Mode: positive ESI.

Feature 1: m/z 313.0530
strong (>30%): 313.0530 [precursor] 204.0445 [C11H9ClN2+•] 124.0874 [C6H10N3+]
medium (5-30%): 256.2584 248.9010 221.2831 206.0400 189.9732 [C6H5ClNO2S+] 174.1484 152.1177 142.0059 [C6H5ClNO+] 104.0237 90.9769 58.0656 [C3H8N+]
Result: [M+H]+ of C12H13ClN4O2S; best candidate, uncertain: Cc1cc(C)nc(NS(=O)(=O)c2ccc(N)c(Cl)c2)n1. Likely class: Benzene and substituted derivatives. tR 3.2 min.
Ranked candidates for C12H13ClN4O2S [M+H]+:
- Cc1cc(C)nc(NS(=O)(=O)c2ccc(N)c(Cl)c2)n1, p=51%
- Cc1cc(C)nc(NS(=O)(=O)c2ccc(N)cc2Cl)n1, p=16%
- Cc1cc(C)nc(NS(=O)(=O)c2ccc(NCl)cc2)n1, p=4%
- none of these, p=29%

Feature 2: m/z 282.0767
strong (>30%): 282.0767 [precursor] 238.0867 [C15H12NO2+ (loss of CO2)]
medium (5-30%): 239.0902 210.0556 [C13H8NO2+ (loss of C3H4O2)]
weak (<5%): 211.0593 210.0919 182.0608
Result: C16H12NO4+; most likely C16H11NO4 as [M+H]+. No structure assigned. tR 0.5 min.

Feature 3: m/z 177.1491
strong (>30%): 59.0498 [C3H7O+]
medium (5-30%): 146.9621 135.9461 131.9748 128.9513 118.0866 115.9796 90.9479 88.9687 88.0217 55.9350
weak (<5%): 159.9694 119.0494 60.0530
Result: Tentative composition C9H21O3+. Likely class: Organooxygen compounds. tR 3.1 min.

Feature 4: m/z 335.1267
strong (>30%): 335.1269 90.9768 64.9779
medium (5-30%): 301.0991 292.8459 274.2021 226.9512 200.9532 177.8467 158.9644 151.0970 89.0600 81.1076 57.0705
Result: Low-mass fragments fit 151.0970 C6H15O4+, 89.0600 C4H9O2+, 57.0705 C4H9+. tR 5.7 min.

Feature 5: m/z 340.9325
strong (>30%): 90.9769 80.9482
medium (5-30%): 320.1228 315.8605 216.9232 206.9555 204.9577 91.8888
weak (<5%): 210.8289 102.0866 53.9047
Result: Likely inorganic or metal-containing ion. tR 0.2 min.

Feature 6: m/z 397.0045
strong (>30%): 267.9947 [C10H7ClN3O2S+] 220.0277 [C10H7ClN3O+] 204.0331
medium (5-30%): 397.0038 [precursor] 269.9921 268.9979 240.9382 221.0314 206.0488 [C10H9ClN3+] 206.0299 205.0356 180.0328 [C8H7ClN3+] 169.0640 155.9235
Result: C14H11Cl2N6O2S+; most likely C14H10Cl2N6O2S as [M+H]+. No structure assigned. Likely class: Benzene and substituted derivatives. tR 3.7 min.

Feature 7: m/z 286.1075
strong (>30%): 268.0974 [C16H14NO3+ (loss of H2O)]
medium (5-30%): 286.1080 [precursor] 269.1008
weak (<5%): 270.1035 212.1076
Result: Likely Coumarin 343, O=C(O)c1cc2cc3c4c(c2oc1=O)CCCN4CCC3 (C16H15NO4, [M+H]+). tR 4.6 min.
Ranked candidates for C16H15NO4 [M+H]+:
- Coumarin 343, O=C(O)c1cc2cc3c4c(c2oc1=O)CCCN4CCC3, p=82%
- none of these, p=18%

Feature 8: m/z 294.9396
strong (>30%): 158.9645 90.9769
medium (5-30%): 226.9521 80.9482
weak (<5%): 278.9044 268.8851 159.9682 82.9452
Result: Likely inorganic or metal-containing ion. tR 0.3 min.

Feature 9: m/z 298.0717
strong (>30%): 298.0717 [precursor] 210.0556 [C13H8NO2+ (loss of C3H4O3)]
medium (5-30%): 287.1009 254.0821 [C15H12NO3+ (loss of CO2)] 247.0703 211.0594 199.0138 136.9091 84.8696
weak (<5%): 124.1313 57.9680 55.0578
Result: Tentative composition C16H12NO5+. tR 0.6 min.
Ranked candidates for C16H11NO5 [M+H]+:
- COC(=O)c1ccc(C=C2N=C(c3ccco3)OC2=O)cc1, p=12%
- none of these, p=88%

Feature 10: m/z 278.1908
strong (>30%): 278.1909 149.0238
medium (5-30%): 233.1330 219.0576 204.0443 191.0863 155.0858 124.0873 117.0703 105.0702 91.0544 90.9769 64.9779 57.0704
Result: Ion formula C20H24N+; adduct and structure open. Some main peaks are unassigned, so the spectrum may be mixed. tR 5.8 min.

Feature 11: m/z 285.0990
strong (>30%): 268.0973 [C14H12N4O2+•]
medium (5-30%): 269.1006
weak (<5%): 212.1077
Result: Tentative composition C14H13N4O3+. tR 4.3 min.
Ranked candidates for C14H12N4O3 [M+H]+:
- COc1ccc2c(c1)[n+]([O-])nc(Nc1ccccc1)[n+]2[O-], p=14%
- COc1ccc(Nc2n[n+]([O-])c3ccccc3[n+]2[O-])cc1, p=5%
- none of these, p=81%

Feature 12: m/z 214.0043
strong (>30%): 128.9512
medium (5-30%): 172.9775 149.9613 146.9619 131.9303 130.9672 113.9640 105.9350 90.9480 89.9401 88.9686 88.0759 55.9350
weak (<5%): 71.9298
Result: Likely inorganic or metal-containing ion. tR 0.3 min.

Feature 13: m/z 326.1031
strong (>30%): 326.1031 [precursor] 298.0714 [C16H12NO5+ (loss of C2H4)]
medium (5-30%): 299.0750 280.0615 [C16H10NO4+ (loss of C2H6O)] 254.0813 [C15H12NO3+ (loss of C3H4O2)] 185.2145 163.9112 59.0498 [C3H7O+]
weak (<5%): 316.0197 255.0852 165.0724 130.1250 115.0757
Result: C18H16NO5+; most likely C18H15NO5 as [M+H]+. No structure assigned. tR 3.2 min.

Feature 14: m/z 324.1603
strong (>30%): 324.1600 [precursor] 58.0657 [C3H8N+]
medium (5-30%): 280.1705 [C19H22NO+ (loss of CO2)] 217.1013 [C17H13+] 207.0812 [C15H11O+] 170.0929 84.0811 [C5H10N+]
weak (<5%): 281.1730 171.1670 156.0119 91.8884 86.0967 82.0163 59.0691
Result: C20H22NO3+; most likely C20H21NO3 as [M+H]+. No structure assigned. A better scan would help confirm this. tR 3.0 min.
Ranked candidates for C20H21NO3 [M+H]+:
- CN(C)CCC=C1c2ccccc2COc2ccc(C(=O)O)cc21, p=36%
- none of these, p=64%

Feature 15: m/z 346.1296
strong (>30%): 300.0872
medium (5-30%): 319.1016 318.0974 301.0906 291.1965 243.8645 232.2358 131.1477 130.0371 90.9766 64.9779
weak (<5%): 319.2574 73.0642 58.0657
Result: Formula candidates: C18H20NO6+ (35% of fragment height). Neutral losses: C2H4 to 318.0974, C2H6O to 300.0872. tR 3.1 min.

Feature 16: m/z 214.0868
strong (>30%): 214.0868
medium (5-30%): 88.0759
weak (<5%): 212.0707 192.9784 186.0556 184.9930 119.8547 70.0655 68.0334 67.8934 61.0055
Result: C13H12NO2+; most likely C13H11NO2 as [M+H]+. No structure assigned. tR 0.9 min.

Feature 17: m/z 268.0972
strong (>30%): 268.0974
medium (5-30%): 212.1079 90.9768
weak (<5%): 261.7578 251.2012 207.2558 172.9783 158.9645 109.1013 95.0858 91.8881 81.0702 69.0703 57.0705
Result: Tentative composition C16H14NO3+. A better scan would help confirm this. tR 5.2 min.

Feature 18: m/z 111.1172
strong (>30%): 69.0703 [C5H9+ (loss of C3H6)]
medium (5-30%): 88.0045 70.0736 55.0548 [C4H7+ (loss of C4H8)]
weak (<5%): 111.1171 [precursor] 97.0098 96.0810 89.0022 87.0042 83.0858 71.9407 70.9423 70.0655 57.0705
Result: C8H15+; most likely C8H16O as [M+H-H2O]+. No structure assigned. A better scan would help confirm this. tR 2.2 min.
Ranked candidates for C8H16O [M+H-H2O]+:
- 1-Octen-3-ol, C=CC(O)CCCCC, p=22%
- none of these, p=78%

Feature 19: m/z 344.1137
strong (>30%): 344.1134 [precursor] 326.1027 [C18H16NO5+ (loss of H2O)] 298.0718 [C16H12NO5+ (loss of C2H6O)]
medium (5-30%): 327.1061 308.0919 [C18H14NO4+ (loss of 2 H2O)] 303.0692 302.0766 300.1237 [C17H18NO4+ (loss of CO2)] 299.0752 271.0812 270.0767 [C15H12NO4+ (loss of C3H6O2)] 254.0811 [C15H12NO3+ (loss of C3H6O3)] 210.0556 [C13H8NO2+] 89.0600 [C4H9O2+]
Result: [M+H]+ of C18H17NO6; best candidate, uncertain: CCOC(=O)c1c(C)nc(C)c(C(=O)O)c1-c1cccc2c1OCO2. tR 2.3 min.
Ranked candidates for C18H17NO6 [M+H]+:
- CCOC(=O)c1c(C)nc(C)c(C(=O)O)c1-c1cccc2c1OCO2, p=58%
- CCOC(=O)Cc1c(C(=O)O)c2c(n1C)C(=O)c1ccccc1CO2, p=5%
- none of these, p=37%

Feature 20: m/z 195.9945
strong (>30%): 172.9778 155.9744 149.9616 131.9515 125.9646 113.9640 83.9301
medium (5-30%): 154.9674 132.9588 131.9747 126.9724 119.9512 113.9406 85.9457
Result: Likely inorganic or metal-containing ion. tR 5.3 min.

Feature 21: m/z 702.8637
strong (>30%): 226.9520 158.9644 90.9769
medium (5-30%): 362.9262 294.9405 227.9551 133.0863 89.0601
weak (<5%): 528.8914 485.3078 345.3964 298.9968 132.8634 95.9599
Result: Low-mass fragments fit 133.0863 C6H13O3+, 89.0601 C4H9O2+. tR 6.1 min.

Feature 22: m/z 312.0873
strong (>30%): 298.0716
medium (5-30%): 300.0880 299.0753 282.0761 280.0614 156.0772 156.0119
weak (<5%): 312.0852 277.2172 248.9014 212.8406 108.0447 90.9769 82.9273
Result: Formula candidates: C17H14NO5+ (48% of fragment height). Under C17H14NO5+: fragment formulas: 298.0716 C16H12NO5+, 282.0761 C16H12NO4+, 280.0614 C16H10NO4+, 108.0447 C6H6NO+. tR 3.6 min.

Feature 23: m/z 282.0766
strong (>30%): 282.0767 [precursor] 238.0867 [C15H12NO2+ (loss of CO2)]
medium (5-30%): 239.0902 210.0556 [C13H8NO2+ (loss of C3H4O2)]
weak (<5%): 279.9634 257.9628 219.7944 200.2026 167.8250 91.9132 83.0858 69.0703 59.0172
Result: C16H12NO4+; most likely C16H11NO4 as [M+H]+. No structure assigned. A better scan would help confirm this. tR 1.2 min.

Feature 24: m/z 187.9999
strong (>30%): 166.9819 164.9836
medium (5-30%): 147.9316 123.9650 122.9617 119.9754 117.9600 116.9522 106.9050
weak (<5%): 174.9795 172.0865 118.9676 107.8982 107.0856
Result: Likely inorganic or metal-containing ion. tR 5.1 min.

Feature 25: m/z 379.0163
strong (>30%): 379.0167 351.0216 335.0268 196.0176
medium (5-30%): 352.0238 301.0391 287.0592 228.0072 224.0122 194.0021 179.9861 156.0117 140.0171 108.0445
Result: Neutral losses: CO to 351.0216, CO2 to 335.0268. Low-mass fragments fit 108.0445 C6H6NO+. tR 2.4 min.

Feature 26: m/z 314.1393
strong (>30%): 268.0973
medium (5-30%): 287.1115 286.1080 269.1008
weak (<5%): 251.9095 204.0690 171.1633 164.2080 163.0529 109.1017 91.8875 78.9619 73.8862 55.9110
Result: Formula candidates: C18H20NO4+ (46% of fragment height). Under C18H20NO4+: assigned ions: 286.1080 C16H16NO4+, 268.0973 C16H14NO3+. Neutral losses: C2H4 to 286.1080, C2H6O to 268.0973. tR 6.4 min.

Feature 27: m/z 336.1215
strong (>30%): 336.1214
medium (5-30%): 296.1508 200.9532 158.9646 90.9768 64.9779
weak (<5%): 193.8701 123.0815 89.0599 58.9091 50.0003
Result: Ion formula C18H19NNaO4+; adduct and structure open. This ion alone may not settle the call. tR 5.2 min.

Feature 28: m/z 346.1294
strong (>30%): 302.1393 [C17H20NO4+ (loss of CO2)] 256.0974 [C15H14NO3+ (loss of C3H6O3)] 212.0713 [C13H10NO2+]
medium (5-30%): 346.1291 [precursor] 303.1426 300.0874 [C16H14NO5+ (loss of C2H6O)] 257.1010 214.0870 [C13H12NO2+] 213.0745 184.0764 [C12H10NO+]
weak (<5%): 304.1434 248.8065 185.0796 90.9768
Result: Tentative composition C18H20NO6+. tR 2.6 min.

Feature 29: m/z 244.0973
strong (>30%): 244.0972 [precursor] 226.0869 [C14H12NO2+ (loss of H2O)]
medium (5-30%): 227.0897 221.9310 198.0923 [C13H12NO+ (loss of CH2O2)] 126.1278 120.0813 [C8H10N+] 100.1124
weak (<5%): 171.0438 [C11H7O2+ (loss of C3H7NO)] 135.9530 101.9391 62.0871 58.9749
Result: C14H14NO3+; most likely C14H13NO3 as [M+H]+. No structure assigned. tR 1.3 min.

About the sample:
Mass spectrometer: Q Exactive
Sample: run type: pooled QC; method: Q Exactive, C18 reverse phase, positive mode
Dataset: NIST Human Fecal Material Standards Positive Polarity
